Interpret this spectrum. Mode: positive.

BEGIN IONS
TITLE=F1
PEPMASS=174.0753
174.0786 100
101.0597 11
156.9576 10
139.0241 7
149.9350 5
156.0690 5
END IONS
Best ion formula, uncertain: C7H12NO4+. Observed at 0.6 min.

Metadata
Organism or sample type: Homo sapiens
Mass spectrometer: maXis
Preparation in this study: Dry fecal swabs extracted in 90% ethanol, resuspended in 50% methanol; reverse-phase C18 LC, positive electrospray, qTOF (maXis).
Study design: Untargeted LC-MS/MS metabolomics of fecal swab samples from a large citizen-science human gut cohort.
Material: feces
Extract: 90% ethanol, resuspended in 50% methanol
Clinical group: healthy
Data set: AmericanGut3K dataset
Keywords: Fecal
Accession: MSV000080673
